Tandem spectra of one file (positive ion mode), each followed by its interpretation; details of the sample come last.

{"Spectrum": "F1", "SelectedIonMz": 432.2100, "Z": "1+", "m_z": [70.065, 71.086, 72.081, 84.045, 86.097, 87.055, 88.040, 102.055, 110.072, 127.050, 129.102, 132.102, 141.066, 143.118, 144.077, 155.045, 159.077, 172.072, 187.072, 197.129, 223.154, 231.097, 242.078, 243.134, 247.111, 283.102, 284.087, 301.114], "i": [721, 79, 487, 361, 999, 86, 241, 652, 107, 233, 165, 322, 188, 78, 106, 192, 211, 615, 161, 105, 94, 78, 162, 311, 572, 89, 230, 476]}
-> Low-mass fragments fit 102.055 C4H8NO2+, 86.097 C5H12N+, 70.065 C4H8N+. No confident formula. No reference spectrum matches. It comes off at 56 s.

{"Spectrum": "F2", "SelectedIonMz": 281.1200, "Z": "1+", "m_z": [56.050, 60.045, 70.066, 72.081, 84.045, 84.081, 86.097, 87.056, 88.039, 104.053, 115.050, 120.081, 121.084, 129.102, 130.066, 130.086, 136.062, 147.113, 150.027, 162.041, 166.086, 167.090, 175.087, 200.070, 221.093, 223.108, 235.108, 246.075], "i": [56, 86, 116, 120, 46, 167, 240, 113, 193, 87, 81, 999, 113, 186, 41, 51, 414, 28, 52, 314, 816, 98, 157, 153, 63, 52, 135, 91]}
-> Low-mass fragments fit 72.081 C4H10N+, 70.066 C4H8N+, 60.045 C2H6NO+. No confident formula. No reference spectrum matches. It comes off at 67 s.

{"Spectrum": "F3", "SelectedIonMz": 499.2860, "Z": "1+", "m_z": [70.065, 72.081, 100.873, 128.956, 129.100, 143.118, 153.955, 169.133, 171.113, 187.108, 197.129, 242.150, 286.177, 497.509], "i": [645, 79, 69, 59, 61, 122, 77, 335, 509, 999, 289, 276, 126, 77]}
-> Low-mass fragments fit 72.081 C4H10N+, 70.065 C4H8N+. No confident formula. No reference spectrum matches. It comes off at 69 s.

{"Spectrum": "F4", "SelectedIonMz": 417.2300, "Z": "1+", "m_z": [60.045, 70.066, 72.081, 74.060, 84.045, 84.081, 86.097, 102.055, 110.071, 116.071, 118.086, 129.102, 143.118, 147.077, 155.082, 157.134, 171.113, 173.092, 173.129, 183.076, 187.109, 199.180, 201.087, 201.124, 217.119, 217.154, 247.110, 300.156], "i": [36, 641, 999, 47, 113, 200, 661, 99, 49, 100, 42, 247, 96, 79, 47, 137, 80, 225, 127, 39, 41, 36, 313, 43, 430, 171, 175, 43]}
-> Low-mass fragments fit 86.097 C5H12N+, 72.081 C4H10N+, 70.066 C4H8N+. No confident formula. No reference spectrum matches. It comes off at 87 s.

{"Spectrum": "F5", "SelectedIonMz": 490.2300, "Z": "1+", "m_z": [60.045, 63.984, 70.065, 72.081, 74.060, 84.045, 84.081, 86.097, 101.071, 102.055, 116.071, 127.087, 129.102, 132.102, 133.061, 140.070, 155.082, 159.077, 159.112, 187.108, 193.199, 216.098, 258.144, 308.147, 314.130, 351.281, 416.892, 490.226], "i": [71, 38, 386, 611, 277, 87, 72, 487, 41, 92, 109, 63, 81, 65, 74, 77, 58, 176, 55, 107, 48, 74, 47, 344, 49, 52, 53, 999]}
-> Best ion formula, uncertain: C22H36NO11+. A better scan would help confirm this. It comes off at 88 s.
Possible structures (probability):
  C=CC1C(OC2OC(CO)C(O)C(O)C2O)OC=C(C(=O)OC)C1CC(=O)OCC[N+](C)(C)C as [M]+ (in silico) 6%
  C=C(C)CCOC(=O)CC1C(C(=O)OC)=COC(OC2OC(CO)C(O)C(O)C2O)C1=CC as [M+NH4]+ 6%
  not listed 88%

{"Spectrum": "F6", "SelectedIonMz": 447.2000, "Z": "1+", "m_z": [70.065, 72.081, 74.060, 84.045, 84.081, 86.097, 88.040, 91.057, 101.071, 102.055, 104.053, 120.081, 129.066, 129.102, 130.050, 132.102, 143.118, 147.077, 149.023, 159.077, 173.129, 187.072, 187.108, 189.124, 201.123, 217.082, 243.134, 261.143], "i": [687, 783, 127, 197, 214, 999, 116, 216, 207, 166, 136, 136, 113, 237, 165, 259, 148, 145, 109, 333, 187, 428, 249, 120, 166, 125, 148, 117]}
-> Low-mass fragments fit 86.097 C5H12N+, 72.081 C4H10N+, 70.065 C4H8N+. No confident formula. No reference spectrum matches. It comes off at 90 s.

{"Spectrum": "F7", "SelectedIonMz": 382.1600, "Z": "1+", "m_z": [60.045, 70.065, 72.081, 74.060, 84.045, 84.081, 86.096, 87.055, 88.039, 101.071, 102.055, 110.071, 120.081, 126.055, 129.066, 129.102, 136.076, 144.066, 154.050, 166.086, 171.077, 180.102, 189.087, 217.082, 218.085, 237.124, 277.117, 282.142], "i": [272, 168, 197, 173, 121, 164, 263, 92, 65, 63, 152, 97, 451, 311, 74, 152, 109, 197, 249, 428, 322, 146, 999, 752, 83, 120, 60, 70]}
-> [M+H]+ of C17H23N3O7; a weak lead is Asp-Thr-Phe, CC(O)C(NC(=O)C(N)CC(=O)O)C(=O)NC(Cc1ccccc1)C(=O)O or something close to it. Likely class: Polypeptides. It comes off at 90 s.
Possible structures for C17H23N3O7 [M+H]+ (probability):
  Thr-Asp-Phe, CC(O)C(N)C(=O)NC(CC(=O)O)C(=O)NC(Cc1ccccc1)C(=O)O 13%
  Asp-Thr-Phe, CC(O)C(NC(=O)C(N)CC(=O)O)C(=O)NC(Cc1ccccc1)C(=O)O 5%
  not listed 82%

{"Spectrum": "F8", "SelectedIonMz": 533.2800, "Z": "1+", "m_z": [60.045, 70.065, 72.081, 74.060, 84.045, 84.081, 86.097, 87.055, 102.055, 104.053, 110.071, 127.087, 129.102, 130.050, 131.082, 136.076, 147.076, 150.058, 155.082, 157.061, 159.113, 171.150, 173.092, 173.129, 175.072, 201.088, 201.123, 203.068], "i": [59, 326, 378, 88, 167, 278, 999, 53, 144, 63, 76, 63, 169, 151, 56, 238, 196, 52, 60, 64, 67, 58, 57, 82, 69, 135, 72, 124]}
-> Low-mass fragments fit 86.097 C5H12N+, 72.081 C4H10N+, 70.065 C4H8N+. No confident formula. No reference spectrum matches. It comes off at 104 s.

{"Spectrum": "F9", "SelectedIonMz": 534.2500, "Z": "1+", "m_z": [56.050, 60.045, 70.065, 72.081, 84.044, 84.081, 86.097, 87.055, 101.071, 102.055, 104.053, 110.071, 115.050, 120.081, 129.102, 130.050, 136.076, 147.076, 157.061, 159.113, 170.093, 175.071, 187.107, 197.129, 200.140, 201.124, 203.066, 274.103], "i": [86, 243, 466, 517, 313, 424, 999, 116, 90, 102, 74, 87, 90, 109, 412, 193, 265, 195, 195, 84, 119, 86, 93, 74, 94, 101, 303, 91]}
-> Low-mass fragments fit 86.097 C5H12N+, 72.081 C4H10N+, 70.065 C4H8N+. No confident formula. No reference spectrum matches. It comes off at 107 s.

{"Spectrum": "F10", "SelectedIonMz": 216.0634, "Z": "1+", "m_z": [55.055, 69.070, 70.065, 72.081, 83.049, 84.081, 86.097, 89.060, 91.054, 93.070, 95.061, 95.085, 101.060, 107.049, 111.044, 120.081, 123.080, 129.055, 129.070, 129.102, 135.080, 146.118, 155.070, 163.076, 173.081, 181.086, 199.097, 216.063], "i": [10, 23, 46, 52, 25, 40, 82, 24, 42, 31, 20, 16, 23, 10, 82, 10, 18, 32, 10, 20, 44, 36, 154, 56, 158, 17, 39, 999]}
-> Best ion formula, uncertain: C10H11NNaO3+. Another ion of the same compound would help confirm this. It comes off at 112 s.

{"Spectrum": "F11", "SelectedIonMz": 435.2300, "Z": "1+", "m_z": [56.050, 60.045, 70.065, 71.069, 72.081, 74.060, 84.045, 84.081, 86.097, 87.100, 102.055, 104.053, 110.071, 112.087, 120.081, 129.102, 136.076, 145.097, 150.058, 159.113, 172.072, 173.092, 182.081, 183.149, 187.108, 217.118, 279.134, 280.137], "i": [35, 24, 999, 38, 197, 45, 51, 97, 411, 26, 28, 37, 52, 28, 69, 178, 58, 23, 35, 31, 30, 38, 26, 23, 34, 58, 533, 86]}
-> Low-mass fragments fit 86.097 C5H12N+, 72.081 C4H10N+, 70.065 C4H8N+. Formula candidates: C23H35N2O4S+ 0.19. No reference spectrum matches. It comes off at 114 s.

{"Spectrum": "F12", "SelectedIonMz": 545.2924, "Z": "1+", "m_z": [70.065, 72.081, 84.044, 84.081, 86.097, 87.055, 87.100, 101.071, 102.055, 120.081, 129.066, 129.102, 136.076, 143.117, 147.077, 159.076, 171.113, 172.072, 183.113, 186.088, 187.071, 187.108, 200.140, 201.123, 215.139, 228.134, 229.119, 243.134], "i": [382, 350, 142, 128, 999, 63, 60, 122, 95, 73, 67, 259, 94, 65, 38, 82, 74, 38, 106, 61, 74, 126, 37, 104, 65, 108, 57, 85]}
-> Low-mass fragments fit 86.097 C5H12N+, 72.081 C4H10N+, 70.065 C4H8N+. Formula candidates: C22H45N2O13+ 0.14. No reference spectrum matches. It comes off at 116 s.

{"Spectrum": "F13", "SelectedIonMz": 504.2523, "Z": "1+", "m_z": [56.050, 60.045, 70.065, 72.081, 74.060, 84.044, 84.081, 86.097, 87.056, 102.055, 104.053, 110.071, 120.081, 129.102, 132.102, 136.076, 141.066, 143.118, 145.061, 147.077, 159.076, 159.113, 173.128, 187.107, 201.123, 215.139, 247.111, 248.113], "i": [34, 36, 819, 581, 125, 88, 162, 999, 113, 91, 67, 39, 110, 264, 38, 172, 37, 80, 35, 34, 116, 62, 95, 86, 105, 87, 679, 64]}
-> Low-mass fragments fit 86.097 C5H12N+, 72.081 C4H10N+, 70.065 C4H8N+. Formula candidates: C26H38N3O5S+ 0.09. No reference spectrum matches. It comes off at 116 s.

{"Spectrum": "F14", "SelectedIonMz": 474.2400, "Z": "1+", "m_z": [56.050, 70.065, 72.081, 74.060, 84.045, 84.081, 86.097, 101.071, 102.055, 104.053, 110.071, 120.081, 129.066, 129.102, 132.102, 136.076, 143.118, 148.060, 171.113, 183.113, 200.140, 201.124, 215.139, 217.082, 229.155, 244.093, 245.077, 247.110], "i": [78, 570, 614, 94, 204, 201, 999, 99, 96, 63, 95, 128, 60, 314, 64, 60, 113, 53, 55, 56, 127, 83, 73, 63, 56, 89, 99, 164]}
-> Low-mass fragments fit 86.097 C5H12N+, 72.081 C4H10N+, 70.065 C4H8N+. No confident formula. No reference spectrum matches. It comes off at 119 s.

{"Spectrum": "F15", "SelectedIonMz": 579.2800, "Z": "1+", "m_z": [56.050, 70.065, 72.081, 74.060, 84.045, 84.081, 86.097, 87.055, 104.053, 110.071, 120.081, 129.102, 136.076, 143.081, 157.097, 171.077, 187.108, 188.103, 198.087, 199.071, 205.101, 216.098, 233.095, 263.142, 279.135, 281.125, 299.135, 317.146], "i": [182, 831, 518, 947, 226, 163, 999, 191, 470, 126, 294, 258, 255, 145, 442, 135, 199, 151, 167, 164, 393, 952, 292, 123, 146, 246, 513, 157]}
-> Low-mass fragments fit 86.097 C5H12N+, 74.060 C3H8NO+, 70.065 C4H8N+. No confident formula. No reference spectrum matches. It comes off at 124 s.

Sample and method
Sample origin: Rattus norvegicus
MS platform: Q Exactive
Sample metadata: material: feces
Study: ONR RatStudy
